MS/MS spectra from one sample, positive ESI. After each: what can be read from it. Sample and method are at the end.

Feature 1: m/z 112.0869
55.0544 6 C4H7+ (CH3N3 lost)
56.0497 38 C3H6N+ (C2H4N2 lost)
69.0447 10 C3H5N2+ (C2H5N lost)
69.0699 21
70.0650 34 C4H8N+ (CH2N2 lost)
71.0603 8 C3H7N2+ (C2H3N lost)
71.0682 7
76.9251 5
89.0022 8
94.0402 9
95.0239 38
95.0603 14 C5H7N2+ (NH3 lost)
112.0869 100 precursor
Identity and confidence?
Ion C5H10N3+, likely [M+H]+ of C5H9N3; structure open. Retention time: 542 s.

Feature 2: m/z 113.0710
54.0341 11 C3H4N+ (C2H5NO lost)
55.0544 2
56.0497 7 C3H6N+ (C2H3NO lost)
58.0653 4 C3H8N+ (C2HNO lost)
68.0495 4 C4H6N+ (CH3NO lost)
69.0447 4
70.0651 37 C4H8N+ (HNCO lost)
71.0603 8 C3H7N2+ (C2H2O lost)
71.0685 2
72.0443 5 C3H6NO+ (C2H3N lost)
72.0637 2
72.0807 8
82.0648 2
83.0603 100 C4H7N2+ (CH2O lost)
85.0759 4 C4H9N2+ (CO lost)
95.0603 8 C5H7N2+ (H2O lost)
96.0806 36
113.0710 25 precursor
What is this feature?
Ion C5H9N2O+, likely [M+H]+ of C5H8N2O; structure open. Retention time: 543 s.

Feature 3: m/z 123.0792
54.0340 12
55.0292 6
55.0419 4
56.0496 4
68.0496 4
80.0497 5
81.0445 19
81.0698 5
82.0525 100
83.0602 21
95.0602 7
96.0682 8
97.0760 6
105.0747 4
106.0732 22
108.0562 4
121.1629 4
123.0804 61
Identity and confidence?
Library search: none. No formula scored well. Small ions: 95.0602 C5H7N2+, 83.0602 C4H7N2+, 81.0698 C6H9+, 81.0445 C4H5N2+, 55.0292 C2H3N2+, 54.0340 C3H4N+. Retention time: 543 s.

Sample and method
Source: Mus musculus
Mass spectrometer: Q Exactive
Title: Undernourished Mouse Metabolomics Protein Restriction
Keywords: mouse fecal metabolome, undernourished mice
